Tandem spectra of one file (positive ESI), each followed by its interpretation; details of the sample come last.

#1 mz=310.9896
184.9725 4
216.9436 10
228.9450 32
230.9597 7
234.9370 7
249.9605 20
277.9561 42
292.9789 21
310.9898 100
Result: Reads as inorganic or metal-containing ion. RT = 8.3 min

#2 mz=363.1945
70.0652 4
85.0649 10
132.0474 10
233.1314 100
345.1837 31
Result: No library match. Formula candidates: C16H31N2O5S+ 0.45. Mass differences fit H2O to 345.1837. RT = 6.5 min

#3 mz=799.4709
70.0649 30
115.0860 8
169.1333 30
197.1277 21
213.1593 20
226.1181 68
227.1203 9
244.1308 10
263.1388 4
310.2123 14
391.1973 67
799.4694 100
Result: Best ion formula, uncertain: C40H63N8O9+. RT = 6.1 min

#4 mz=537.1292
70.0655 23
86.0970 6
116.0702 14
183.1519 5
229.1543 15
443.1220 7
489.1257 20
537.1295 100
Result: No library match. Formula: undetermined. Mass differences fit CH4S to 489.1257. By mass alone: 116.0702 C5H10NO2+, 86.0970 C5H12N+, 70.0655 C4H8N+. Often a marker: 86.0970 (leucine or isoleucine immonium), 70.0655 (proline immonium); isomers are possible. RT = 7.2 min

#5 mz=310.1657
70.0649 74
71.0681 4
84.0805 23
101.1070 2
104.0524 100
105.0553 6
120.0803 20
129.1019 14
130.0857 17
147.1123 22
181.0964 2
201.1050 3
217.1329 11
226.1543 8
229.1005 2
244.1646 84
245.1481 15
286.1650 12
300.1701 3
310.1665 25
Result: Best ion formula, uncertain: C16H24NO5+. Possibly formed in the source. RT = 3.8 min

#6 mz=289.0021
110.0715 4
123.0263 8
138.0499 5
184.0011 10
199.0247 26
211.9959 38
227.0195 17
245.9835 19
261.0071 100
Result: Likely formula C11H12O3S3 ([M+H]+, ion C11H13O3S3+). RT = 7.6 min.
Structure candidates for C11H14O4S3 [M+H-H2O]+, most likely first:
0.11 CSc1c(O)c(SC)c(SC)c(O)c1CC(=O)O
0.89 other

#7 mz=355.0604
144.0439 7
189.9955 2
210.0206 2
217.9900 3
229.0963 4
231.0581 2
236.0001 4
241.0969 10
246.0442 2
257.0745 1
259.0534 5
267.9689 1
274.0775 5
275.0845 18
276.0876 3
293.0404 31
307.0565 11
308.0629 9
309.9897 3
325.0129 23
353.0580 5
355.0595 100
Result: Best ion formula, uncertain: C15H19N2O2S3+. RT = 8.4 min

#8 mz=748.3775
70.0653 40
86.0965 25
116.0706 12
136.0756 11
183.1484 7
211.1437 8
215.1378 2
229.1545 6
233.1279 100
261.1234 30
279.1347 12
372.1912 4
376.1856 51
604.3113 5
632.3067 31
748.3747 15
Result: Best ion formula, uncertain: C39H51N6O9+. The selected precursor is its M+1 isotope peak. RT = 7.0 min

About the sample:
Organism: Burkholderia cenocepacia
Instrument: impact II
Medium: LB
Time: 24 h
Strain: J21315
Extract: solid-phase extraction
Title: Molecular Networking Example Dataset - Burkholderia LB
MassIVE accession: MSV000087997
